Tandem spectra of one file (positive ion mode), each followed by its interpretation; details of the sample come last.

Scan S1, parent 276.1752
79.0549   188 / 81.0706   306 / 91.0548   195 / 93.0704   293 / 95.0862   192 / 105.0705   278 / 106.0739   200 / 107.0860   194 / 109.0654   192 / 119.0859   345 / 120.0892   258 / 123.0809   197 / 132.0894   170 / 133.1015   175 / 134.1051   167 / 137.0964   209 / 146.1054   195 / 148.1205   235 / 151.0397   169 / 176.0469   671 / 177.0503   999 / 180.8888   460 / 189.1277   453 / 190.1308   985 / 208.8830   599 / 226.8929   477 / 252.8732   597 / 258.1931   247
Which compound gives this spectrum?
Best ion formula, uncertain: C20H22N+. A better scan would help confirm this. Some main peaks are unassigned, so the spectrum may be mixed. Retention 4.2 min.

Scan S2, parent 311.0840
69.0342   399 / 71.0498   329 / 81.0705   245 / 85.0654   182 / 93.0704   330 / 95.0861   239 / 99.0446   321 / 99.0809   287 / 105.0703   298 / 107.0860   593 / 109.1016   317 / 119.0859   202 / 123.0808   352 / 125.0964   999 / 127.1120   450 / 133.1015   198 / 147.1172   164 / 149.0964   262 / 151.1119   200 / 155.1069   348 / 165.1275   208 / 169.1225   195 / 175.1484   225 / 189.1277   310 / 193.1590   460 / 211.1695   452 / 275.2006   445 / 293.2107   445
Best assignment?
[M+H]+ of C12H14N4O4S; probably Sulfadimethoxine, COc1cc(NS(=O)(=O)c2ccc(N)cc2)nc(OC)n1 or a near isomer. A better scan would help confirm this. Retention 4.2 min.
Assigned peaks: 155.1069 C9H15O2+ loss of C3N4O2S | 151.1119 C10H15O+ loss of C2N4O3S | 149.0964 C10H13O+ loss of C2H2N4O3S | 133.1015 C10H13+ loss of C2H2N4O4S | 125.0964 C8H13O+ loss of C4H2N4O3S | 123.0808 C8H11O+ loss of C4H4N4O3S | 119.0859 C9H11+ loss of C3H4N4O4S | 109.1016 C8H13+ | 107.0860 C8H11+ | 105.0703 C8H9+ | 99.0809 C6H11O+ | 99.0446 C5H7O2+ | 95.0861 C7H11+ | 93.0704 C7H9+ | 85.0654 C5H9O+ | 81.0705 C6H9+ | 71.0498 C4H7O+ | 69.0342 C4H5O+
Possible structures for C12H14N4O4S [M+H]+ (probability): Sulfadimethoxine, COc1cc(NS(=O)(=O)c2ccc(N)cc2)nc(OC)n1, p=0.35 | Sulfadoxine, COc1ncnc(NS(=O)(=O)c2ccc(N)cc2)c1OC, p=0.07 | sulphamoprine, COc1cc(OC)nc(NS(=O)(=O)c2ccc(N)cc2)n1, p=0.05 | none of these, p=0.53

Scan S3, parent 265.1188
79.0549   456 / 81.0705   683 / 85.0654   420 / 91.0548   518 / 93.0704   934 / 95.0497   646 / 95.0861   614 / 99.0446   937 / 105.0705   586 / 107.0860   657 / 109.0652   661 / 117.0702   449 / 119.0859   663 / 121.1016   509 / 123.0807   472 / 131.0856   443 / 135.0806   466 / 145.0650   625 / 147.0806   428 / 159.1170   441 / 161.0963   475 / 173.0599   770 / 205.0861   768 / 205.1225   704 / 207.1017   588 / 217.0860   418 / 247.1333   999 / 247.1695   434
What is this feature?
Best ion formula, uncertain: C13H17N2O4+. Retention 4.2 min.
Assigned peaks: 207.1017 C12H15O3+ loss of CH2N2O | 205.0861 C12H13O3+ loss of CH4N2O | 173.0599 C11H9O2+ loss of C2H8N2O2 | 161.0963 C11H13O+ loss of C2H4N2O3 | 159.1170 C12H15+ loss of CH2N2O4 | 147.0806 C10H11O+ loss of C3H6N2O3 | 145.0650 C10H9O+ loss of C3H8N2O3 | 135.0806 C9H11O+ loss of C4H6N2O3 | 131.0856 C10H11+ loss of C3H6N2O4 | 123.0807 C8H11O+ loss of C5H6N2O3 | 121.1016 C9H13+ loss of C4H4N2O4 | 119.0859 C9H11+ loss of C4H6N2O4 | 117.0702 C9H9+ loss of C4H8N2O4 | 109.0652 C7H9O+ loss of C6H8N2O3 | 107.0860 C8H11+ loss of C5H6N2O4 | 105.0705 C8H9+ loss of C5H8N2O4 | 99.0446 C5H7O2+ loss of C8H10N2O2 | 95.0861 C7H11+ loss of C6H6N2O4 | 95.0497 C6H7O+ loss of C7H10N2O3 | 93.0704 C7H9+ loss of C6H8N2O4 | 91.0548 C7H7+ loss of C6H10N2O4 | 85.0654 C5H9O+ loss of C8H8N2O3 | 81.0705 C6H9+ loss of C7H8N2O4 | 79.0549 C6H7+ loss of C7H10N2O4

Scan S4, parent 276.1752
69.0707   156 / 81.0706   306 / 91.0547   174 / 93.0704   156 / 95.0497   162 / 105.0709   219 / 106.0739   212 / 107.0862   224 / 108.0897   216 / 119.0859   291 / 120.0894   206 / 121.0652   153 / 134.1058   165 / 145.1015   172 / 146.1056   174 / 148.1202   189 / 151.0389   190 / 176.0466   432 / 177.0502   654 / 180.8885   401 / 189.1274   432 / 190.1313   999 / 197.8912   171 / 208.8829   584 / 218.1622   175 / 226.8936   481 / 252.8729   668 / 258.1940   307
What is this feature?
Best ion formula, uncertain: C20H22N+. A better scan would help confirm this. Some main peaks are unassigned, so the spectrum may be mixed. Retention 4.2 min.

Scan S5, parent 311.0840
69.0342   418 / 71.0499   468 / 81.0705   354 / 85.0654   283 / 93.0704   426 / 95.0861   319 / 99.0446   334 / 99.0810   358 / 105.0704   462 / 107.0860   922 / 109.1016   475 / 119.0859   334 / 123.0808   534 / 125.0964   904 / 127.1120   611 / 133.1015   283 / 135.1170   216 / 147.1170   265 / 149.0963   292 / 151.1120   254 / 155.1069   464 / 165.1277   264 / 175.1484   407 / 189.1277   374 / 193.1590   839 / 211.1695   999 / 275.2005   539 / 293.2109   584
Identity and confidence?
Best ion formula, uncertain: C12H15N4O4S+. A better scan would help confirm this. Retention 4.2 min.
Assigned peaks: 155.1069 C9H15O2+ loss of C3N4O2S | 151.1120 C10H15O+ loss of C2N4O3S | 149.0963 C10H13O+ loss of C2H2N4O3S | 135.1170 C10H15+ loss of C2N4O4S | 133.1015 C10H13+ loss of C2H2N4O4S | 125.0964 C8H13O+ loss of C4H2N4O3S | 123.0808 C8H11O+ loss of C4H4N4O3S | 119.0859 C9H11+ loss of C3H4N4O4S | 109.1016 C8H13+ | 107.0860 C8H11+ | 105.0704 C8H9+ | 99.0810 C6H11O+ | 99.0446 C5H7O2+ | 95.0861 C7H11+ | 93.0704 C7H9+ | 85.0654 C5H9O+ | 81.0705 C6H9+ | 71.0499 C4H7O+ | 69.0342 C4H5O+

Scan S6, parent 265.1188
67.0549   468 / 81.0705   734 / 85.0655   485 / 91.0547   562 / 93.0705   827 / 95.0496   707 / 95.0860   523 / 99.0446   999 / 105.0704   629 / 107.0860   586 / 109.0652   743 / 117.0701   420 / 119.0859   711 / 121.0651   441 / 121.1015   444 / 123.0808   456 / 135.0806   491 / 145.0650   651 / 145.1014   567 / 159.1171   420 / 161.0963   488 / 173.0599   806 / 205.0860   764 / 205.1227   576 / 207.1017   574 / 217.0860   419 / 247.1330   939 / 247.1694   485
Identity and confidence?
Best ion formula, uncertain: C13H17N2O4+. Retention 4.2 min.
Assigned peaks: 207.1017 C12H15O3+ loss of CH2N2O | 205.0860 C12H13O3+ loss of CH4N2O | 173.0599 C11H9O2+ loss of C2H8N2O2 | 161.0963 C11H13O+ loss of C2H4N2O3 | 159.1171 C12H15+ loss of CH2N2O4 | 145.1014 C11H13+ loss of C2H4N2O4 | 145.0650 C10H9O+ loss of C3H8N2O3 | 135.0806 C9H11O+ loss of C4H6N2O3 | 123.0808 C8H11O+ loss of C5H6N2O3 | 121.1015 C9H13+ loss of C4H4N2O4 | 121.0651 C8H9O+ loss of C5H8N2O3 | 119.0859 C9H11+ loss of C4H6N2O4 | 117.0701 C9H9+ loss of C4H8N2O4 | 109.0652 C7H9O+ loss of C6H8N2O3 | 107.0860 C8H11+ loss of C5H6N2O4 | 105.0704 C8H9+ loss of C5H8N2O4 | 99.0446 C5H7O2+ loss of C8H10N2O2 | 95.0860 C7H11+ loss of C6H6N2O4 | 95.0496 C6H7O+ loss of C7H10N2O3 | 93.0705 C7H9+ loss of C6H8N2O4 | 91.0547 C7H7+ loss of C6H10N2O4 | 85.0655 C5H9O+ loss of C8H8N2O3 | 81.0705 C6H9+ loss of C7H8N2O4 | 67.0549 C5H7+ loss of C8H10N2O4

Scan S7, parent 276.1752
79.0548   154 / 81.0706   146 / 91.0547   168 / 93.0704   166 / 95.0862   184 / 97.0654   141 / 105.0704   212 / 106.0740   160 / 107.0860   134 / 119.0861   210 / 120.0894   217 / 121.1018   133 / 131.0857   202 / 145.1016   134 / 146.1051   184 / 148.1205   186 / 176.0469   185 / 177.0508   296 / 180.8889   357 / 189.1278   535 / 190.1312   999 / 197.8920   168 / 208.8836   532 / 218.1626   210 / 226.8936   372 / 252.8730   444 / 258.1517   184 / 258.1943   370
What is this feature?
Best ion formula, uncertain: C20H22N+. A better scan would help confirm this. Some main peaks are unassigned, so the spectrum may be mixed. Retention 4.2 min.

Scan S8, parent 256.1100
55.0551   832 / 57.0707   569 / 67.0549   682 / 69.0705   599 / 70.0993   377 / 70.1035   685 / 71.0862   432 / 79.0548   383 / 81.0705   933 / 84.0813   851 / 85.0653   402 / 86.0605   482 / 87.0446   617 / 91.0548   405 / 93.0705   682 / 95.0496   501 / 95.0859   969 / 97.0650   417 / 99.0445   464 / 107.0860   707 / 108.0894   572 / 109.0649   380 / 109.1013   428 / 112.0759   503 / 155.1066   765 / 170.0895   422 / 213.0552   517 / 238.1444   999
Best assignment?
Best ion formula, uncertain: C13H19ClNO2+. The call may need more than this one scan. Retention 4.2 min.
Assigned peaks: 213.0552 C10H12ClNO2+• | 155.1066 C9H15O2+ loss of C4H4ClN | 112.0759 C6H10NO+ loss of C7H9ClO | 109.1013 C8H13+ loss of C5H6ClNO2 | 109.0649 C7H9O+ loss of C6H10ClNO | 107.0860 C8H11+ loss of C5H8ClNO2 | 99.0445 C5H7O2+ loss of C8H12ClN | 97.0650 C6H9O+ loss of C7H10ClNO | 95.0859 C7H11+ loss of C6H8ClNO2 | 95.0496 C6H7O+ loss of C7H12ClNO | 93.0705 C7H9+ loss of C6H10ClNO2 | 91.0548 C7H7+ loss of C6H12ClNO2 | 87.0446 C4H7O2+ loss of C9H12ClN | 86.0605 C4H8NO+ loss of C9H11ClO | 85.0653 C5H9O+ loss of C8H10ClNO | 84.0813 C5H10N+ loss of C8H9ClO2 | 81.0705 C6H9+ loss of C7H10ClNO2 | 79.0548 C6H7+ loss of C7H12ClNO2 | 71.0862 C5H11+ loss of C8H8ClNO2 | 69.0705 C5H9+ loss of C8H10ClNO2 | 67.0549 C5H7+ loss of C8H12ClNO2 | 57.0707 C4H9+ loss of C9H10ClNO2 | 55.0551 C4H7+
Possible structures for C13H18ClNO2 [M+H]+ (probability): Radafaxine, CC1NC(C)(C)COC1(O)c1cccc(Cl)c1, p=0.14 | hydroxybupropion, CC(NC(C)(C)CO)C(=O)c1cccc(Cl)c1, p=0.03 | none of these, p=0.83

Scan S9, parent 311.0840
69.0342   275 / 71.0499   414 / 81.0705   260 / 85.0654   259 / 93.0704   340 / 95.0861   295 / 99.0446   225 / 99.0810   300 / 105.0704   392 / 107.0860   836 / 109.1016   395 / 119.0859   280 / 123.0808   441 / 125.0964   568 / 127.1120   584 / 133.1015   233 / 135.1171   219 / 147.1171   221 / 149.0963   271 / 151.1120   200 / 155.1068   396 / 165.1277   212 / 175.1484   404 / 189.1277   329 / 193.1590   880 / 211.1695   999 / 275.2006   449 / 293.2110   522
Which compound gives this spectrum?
Best ion formula, uncertain: C12H15N4O4S+. A better scan would help confirm this. Retention 4.2 min.
Assigned peaks: 155.1068 C9H15O2+ loss of C3N4O2S | 151.1120 C10H15O+ loss of C2N4O3S | 149.0963 C10H13O+ loss of C2H2N4O3S | 135.1171 C10H15+ loss of C2N4O4S | 133.1015 C10H13+ loss of C2H2N4O4S | 125.0964 C8H13O+ loss of C4H2N4O3S | 123.0808 C8H11O+ loss of C4H4N4O3S | 119.0859 C9H11+ loss of C3H4N4O4S | 109.1016 C8H13+ | 107.0860 C8H11+ | 105.0704 C8H9+ | 99.0810 C6H11O+ | 99.0446 C5H7O2+ | 95.0861 C7H11+ | 93.0704 C7H9+ | 85.0654 C5H9O+ | 81.0705 C6H9+ | 71.0499 C4H7O+ | 69.0342 C4H5O+

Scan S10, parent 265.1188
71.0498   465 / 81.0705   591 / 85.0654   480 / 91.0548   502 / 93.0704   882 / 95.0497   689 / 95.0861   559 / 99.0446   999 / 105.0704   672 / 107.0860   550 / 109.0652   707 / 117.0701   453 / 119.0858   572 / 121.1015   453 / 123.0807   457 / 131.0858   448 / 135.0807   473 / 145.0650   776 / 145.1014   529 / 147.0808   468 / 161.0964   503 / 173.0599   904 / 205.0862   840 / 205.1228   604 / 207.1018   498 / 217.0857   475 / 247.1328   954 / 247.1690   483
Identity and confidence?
Best ion formula, uncertain: C13H17N2O4+. Retention 4.2 min.
Assigned peaks: 207.1018 C12H15O3+ loss of CH2N2O | 205.0862 C12H13O3+ loss of CH4N2O | 173.0599 C11H9O2+ loss of C2H8N2O2 | 161.0964 C11H13O+ loss of C2H4N2O3 | 147.0808 C10H11O+ loss of C3H6N2O3 | 145.1014 C11H13+ loss of C2H4N2O4 | 145.0650 C10H9O+ loss of C3H8N2O3 | 135.0807 C9H11O+ loss of C4H6N2O3 | 131.0858 C10H11+ loss of C3H6N2O4 | 123.0807 C8H11O+ loss of C5H6N2O3 | 121.1015 C9H13+ loss of C4H4N2O4 | 119.0858 C9H11+ loss of C4H6N2O4 | 117.0701 C9H9+ loss of C4H8N2O4 | 109.0652 C7H9O+ loss of C6H8N2O3 | 107.0860 C8H11+ loss of C5H6N2O4 | 105.0704 C8H9+ loss of C5H8N2O4 | 99.0446 C5H7O2+ loss of C8H10N2O2 | 95.0861 C7H11+ loss of C6H6N2O4 | 95.0497 C6H7O+ loss of C7H10N2O3 | 93.0704 C7H9+ loss of C6H8N2O4 | 91.0548 C7H7+ loss of C6H10N2O4 | 85.0654 C5H9O+ loss of C8H8N2O3 | 81.0705 C6H9+ loss of C7H8N2O4 | 71.0498 C4H7O+ loss of C9H10N2O3

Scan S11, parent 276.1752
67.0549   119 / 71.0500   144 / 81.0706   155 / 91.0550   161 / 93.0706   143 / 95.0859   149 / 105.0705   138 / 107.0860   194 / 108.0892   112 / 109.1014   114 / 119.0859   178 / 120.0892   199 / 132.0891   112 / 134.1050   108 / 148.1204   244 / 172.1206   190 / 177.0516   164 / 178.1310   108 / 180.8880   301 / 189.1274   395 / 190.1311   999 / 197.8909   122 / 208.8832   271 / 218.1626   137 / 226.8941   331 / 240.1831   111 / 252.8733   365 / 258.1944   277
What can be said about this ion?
Best ion formula, uncertain: C20H22N+. A better scan would help confirm this. Some main peaks are unassigned, so the spectrum may be mixed. Retention 4.2 min.

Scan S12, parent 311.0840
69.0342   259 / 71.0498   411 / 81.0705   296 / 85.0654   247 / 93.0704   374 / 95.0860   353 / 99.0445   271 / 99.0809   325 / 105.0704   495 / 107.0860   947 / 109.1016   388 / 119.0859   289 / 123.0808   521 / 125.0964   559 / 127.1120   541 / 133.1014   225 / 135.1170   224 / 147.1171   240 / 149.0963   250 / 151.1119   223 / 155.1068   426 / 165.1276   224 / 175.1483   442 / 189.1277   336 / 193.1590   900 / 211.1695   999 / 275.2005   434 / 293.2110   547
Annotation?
Best ion formula, uncertain: C12H15N4O4S+. A better scan would help confirm this. Retention 4.2 min.
Assigned peaks: 155.1068 C9H15O2+ loss of C3N4O2S | 151.1119 C10H15O+ loss of C2N4O3S | 149.0963 C10H13O+ loss of C2H2N4O3S | 135.1170 C10H15+ loss of C2N4O4S | 133.1014 C10H13+ loss of C2H2N4O4S | 125.0964 C8H13O+ loss of C4H2N4O3S | 123.0808 C8H11O+ loss of C4H4N4O3S | 119.0859 C9H11+ loss of C3H4N4O4S | 109.1016 C8H13+ | 107.0860 C8H11+ | 105.0704 C8H9+ | 99.0809 C6H11O+ | 99.0445 C5H7O2+ | 95.0860 C7H11+ | 93.0704 C7H9+ | 85.0654 C5H9O+ | 81.0705 C6H9+ | 71.0498 C4H7O+ | 69.0342 C4H5O+

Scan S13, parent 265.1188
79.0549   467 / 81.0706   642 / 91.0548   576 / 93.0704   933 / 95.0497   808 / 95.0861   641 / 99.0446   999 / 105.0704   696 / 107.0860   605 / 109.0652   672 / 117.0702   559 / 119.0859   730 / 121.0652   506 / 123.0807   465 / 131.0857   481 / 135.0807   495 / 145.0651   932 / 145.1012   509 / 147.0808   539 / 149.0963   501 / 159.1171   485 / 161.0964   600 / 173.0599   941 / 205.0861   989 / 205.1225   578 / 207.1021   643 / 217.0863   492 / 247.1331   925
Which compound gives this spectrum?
Best ion formula, uncertain: C13H17N2O4+. Retention 4.2 min.
Assigned peaks: 207.1021 C12H15O3+ loss of CH2N2O | 205.0861 C12H13O3+ loss of CH4N2O | 173.0599 C11H9O2+ loss of C2H8N2O2 | 161.0964 C11H13O+ loss of C2H4N2O3 | 159.1171 C12H15+ loss of CH2N2O4 | 149.0963 C10H13O+ loss of C3H4N2O3 | 147.0808 C10H11O+ loss of C3H6N2O3 | 145.1012 C11H13+ loss of C2H4N2O4 | 145.0651 C10H9O+ loss of C3H8N2O3 | 135.0807 C9H11O+ loss of C4H6N2O3 | 131.0857 C10H11+ loss of C3H6N2O4 | 123.0807 C8H11O+ loss of C5H6N2O3 | 121.0652 C8H9O+ loss of C5H8N2O3 | 119.0859 C9H11+ loss of C4H6N2O4 | 117.0702 C9H9+ loss of C4H8N2O4 | 109.0652 C7H9O+ loss of C6H8N2O3 | 107.0860 C8H11+ loss of C5H6N2O4 | 105.0704 C8H9+ loss of C5H8N2O4 | 99.0446 C5H7O2+ loss of C8H10N2O2 | 95.0861 C7H11+ loss of C6H6N2O4 | 95.0497 C6H7O+ loss of C7H10N2O3 | 93.0704 C7H9+ loss of C6H8N2O4 | 91.0548 C7H7+ loss of C6H10N2O4 | 81.0706 C6H9+ loss of C7H8N2O4 | 79.0549 C6H7+ loss of C7H10N2O4

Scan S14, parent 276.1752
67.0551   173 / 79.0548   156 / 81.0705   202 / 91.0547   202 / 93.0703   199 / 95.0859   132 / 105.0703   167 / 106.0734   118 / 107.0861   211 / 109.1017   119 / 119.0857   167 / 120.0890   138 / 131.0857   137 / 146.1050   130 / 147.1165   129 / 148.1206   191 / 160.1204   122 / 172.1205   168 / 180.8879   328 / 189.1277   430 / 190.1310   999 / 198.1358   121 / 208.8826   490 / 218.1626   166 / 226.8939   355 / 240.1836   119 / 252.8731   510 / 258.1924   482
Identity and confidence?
Best ion formula, uncertain: C20H22N+. A better scan would help confirm this. Retention 4.2 min.

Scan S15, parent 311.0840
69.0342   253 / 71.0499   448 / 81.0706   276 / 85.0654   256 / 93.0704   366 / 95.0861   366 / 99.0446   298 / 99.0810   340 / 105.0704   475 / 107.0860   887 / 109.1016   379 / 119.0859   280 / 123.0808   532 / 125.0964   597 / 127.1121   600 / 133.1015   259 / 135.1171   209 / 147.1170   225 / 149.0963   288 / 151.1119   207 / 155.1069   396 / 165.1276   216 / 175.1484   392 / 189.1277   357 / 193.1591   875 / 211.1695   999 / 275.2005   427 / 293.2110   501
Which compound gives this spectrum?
Best ion formula, uncertain: C12H15N4O4S+. A better scan would help confirm this. Retention 4.2 min.
Assigned peaks: 189.1277 C11H15N3+• | 155.1069 C9H15O2+ loss of C3N4O2S | 151.1119 C10H15O+ loss of C2N4O3S | 149.0963 C10H13O+ loss of C2H2N4O3S | 135.1171 C10H15+ loss of C2N4O4S | 133.1015 C10H13+ loss of C2H2N4O4S | 125.0964 C8H13O+ loss of C4H2N4O3S | 123.0808 C8H11O+ loss of C4H4N4O3S | 119.0859 C9H11+ loss of C3H4N4O4S | 109.1016 C8H13+ | 107.0860 C8H11+ | 105.0704 C8H9+ | 99.0810 C6H11O+ | 99.0446 C5H7O2+ | 95.0861 C7H11+ | 93.0704 C7H9+ | 85.0654 C5H9O+ | 81.0706 C6H9+ | 71.0499 C4H7O+ | 69.0342 C4H5O+

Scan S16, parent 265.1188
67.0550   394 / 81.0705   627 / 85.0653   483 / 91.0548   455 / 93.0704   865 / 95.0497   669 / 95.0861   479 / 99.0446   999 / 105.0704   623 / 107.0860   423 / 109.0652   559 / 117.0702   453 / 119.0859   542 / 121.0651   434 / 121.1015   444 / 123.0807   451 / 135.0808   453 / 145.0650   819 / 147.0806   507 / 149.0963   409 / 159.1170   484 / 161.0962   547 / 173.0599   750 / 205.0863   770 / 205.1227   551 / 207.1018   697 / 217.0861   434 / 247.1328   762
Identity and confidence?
Best ion formula, uncertain: C13H17N2O4+. Retention 4.2 min.
Assigned peaks: 207.1018 C12H15O3+ loss of CH2N2O | 205.0863 C12H13O3+ loss of CH4N2O | 173.0599 C11H9O2+ loss of C2H8N2O2 | 161.0962 C11H13O+ loss of C2H4N2O3 | 159.1170 C12H15+ loss of CH2N2O4 | 149.0963 C10H13O+ loss of C3H4N2O3 | 147.0806 C10H11O+ loss of C3H6N2O3 | 145.0650 C10H9O+ loss of C3H8N2O3 | 135.0808 C9H11O+ loss of C4H6N2O3 | 123.0807 C8H11O+ loss of C5H6N2O3 | 121.1015 C9H13+ loss of C4H4N2O4 | 121.0651 C8H9O+ loss of C5H8N2O3 | 119.0859 C9H11+ loss of C4H6N2O4 | 117.0702 C9H9+ loss of C4H8N2O4 | 109.0652 C7H9O+ loss of C6H8N2O3 | 107.0860 C8H11+ loss of C5H6N2O4 | 105.0704 C8H9+ loss of C5H8N2O4 | 99.0446 C5H7O2+ loss of C8H10N2O2 | 95.0861 C7H11+ loss of C6H6N2O4 | 95.0497 C6H7O+ loss of C7H10N2O3 | 93.0704 C7H9+ loss of C6H8N2O4 | 91.0548 C7H7+ loss of C6H10N2O4 | 85.0653 C5H9O+ loss of C8H8N2O3 | 81.0705 C6H9+ loss of C7H8N2O4 | 67.0550 C5H7+ loss of C8H10N2O4

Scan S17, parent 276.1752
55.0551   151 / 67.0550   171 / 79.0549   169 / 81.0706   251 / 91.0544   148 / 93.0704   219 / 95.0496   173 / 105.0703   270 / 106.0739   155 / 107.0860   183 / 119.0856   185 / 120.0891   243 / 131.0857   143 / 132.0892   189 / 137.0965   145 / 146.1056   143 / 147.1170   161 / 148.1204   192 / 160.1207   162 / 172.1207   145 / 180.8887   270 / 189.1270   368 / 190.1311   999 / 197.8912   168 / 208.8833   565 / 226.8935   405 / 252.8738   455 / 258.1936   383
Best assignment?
Best ion formula, uncertain: C20H22N+. A better scan would help confirm this. Retention 4.2 min.

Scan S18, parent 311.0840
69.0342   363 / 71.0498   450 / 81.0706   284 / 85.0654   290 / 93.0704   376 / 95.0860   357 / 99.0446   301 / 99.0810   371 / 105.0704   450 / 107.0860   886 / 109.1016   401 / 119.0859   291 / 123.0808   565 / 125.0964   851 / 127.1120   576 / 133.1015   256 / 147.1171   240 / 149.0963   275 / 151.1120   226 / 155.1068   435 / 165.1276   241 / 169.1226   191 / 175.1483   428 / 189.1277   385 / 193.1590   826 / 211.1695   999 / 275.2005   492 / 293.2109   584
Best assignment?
Best ion formula, uncertain: C12H15N4O4S+. A better scan would help confirm this. Retention 4.2 min.
Assigned peaks: 155.1068 C9H15O2+ loss of C3N4O2S | 151.1120 C10H15O+ loss of C2N4O3S | 149.0963 C10H13O+ loss of C2H2N4O3S | 133.1015 C10H13+ loss of C2H2N4O4S | 125.0964 C8H13O+ loss of C4H2N4O3S | 123.0808 C8H11O+ loss of C4H4N4O3S | 119.0859 C9H11+ loss of C3H4N4O4S | 109.1016 C8H13+ | 107.0860 C8H11+ | 105.0704 C8H9+ | 99.0810 C6H11O+ | 99.0446 C5H7O2+ | 95.0860 C7H11+ | 93.0704 C7H9+ | 85.0654 C5H9O+ | 81.0706 C6H9+ | 71.0498 C4H7O+ | 69.0342 C4H5O+

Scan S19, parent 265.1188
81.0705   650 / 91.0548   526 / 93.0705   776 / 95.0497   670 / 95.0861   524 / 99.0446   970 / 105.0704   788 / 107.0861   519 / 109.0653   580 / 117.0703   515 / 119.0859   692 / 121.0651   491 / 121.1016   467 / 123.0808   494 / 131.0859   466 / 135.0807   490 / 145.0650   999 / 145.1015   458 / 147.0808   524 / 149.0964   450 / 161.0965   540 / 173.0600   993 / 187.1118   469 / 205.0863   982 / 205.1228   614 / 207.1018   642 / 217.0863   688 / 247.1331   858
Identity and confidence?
Best ion formula, uncertain: C13H17N2O4+. Retention 4.2 min.
Assigned peaks: 207.1018 C12H15O3+ loss of CH2N2O | 205.0863 C12H13O3+ loss of CH4N2O | 173.0600 C11H9O2+ loss of C2H8N2O2 | 161.0965 C11H13O+ loss of C2H4N2O3 | 149.0964 C10H13O+ loss of C3H4N2O3 | 147.0808 C10H11O+ loss of C3H6N2O3 | 145.1015 C11H13+ loss of C2H4N2O4 | 145.0650 C10H9O+ loss of C3H8N2O3 | 135.0807 C9H11O+ loss of C4H6N2O3 | 131.0859 C10H11+ loss of C3H6N2O4 | 123.0808 C8H11O+ loss of C5H6N2O3 | 121.1016 C9H13+ loss of C4H4N2O4 | 121.0651 C8H9O+ loss of C5H8N2O3 | 119.0859 C9H11+ loss of C4H6N2O4 | 117.0703 C9H9+ loss of C4H8N2O4 | 109.0653 C7H9O+ loss of C6H8N2O3 | 107.0861 C8H11+ loss of C5H6N2O4 | 105.0704 C8H9+ loss of C5H8N2O4 | 99.0446 C5H7O2+ loss of C8H10N2O2 | 95.0861 C7H11+ loss of C6H6N2O4 | 95.0497 C6H7O+ loss of C7H10N2O3 | 93.0705 C7H9+ loss of C6H8N2O4 | 91.0548 C7H7+ loss of C6H10N2O4 | 81.0705 C6H9+ loss of C7H8N2O4

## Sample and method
Source given for the study: chemicals
Acquired on: Q Exactive Plus
Preparation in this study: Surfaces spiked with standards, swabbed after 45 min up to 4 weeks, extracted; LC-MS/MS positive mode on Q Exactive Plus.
Sample metadata: setting: Floor surface; time: 10080 min; dose: 100 uM; material: phenylacetyl L-glutamine
Project: Swabbing Project Massive Documents data
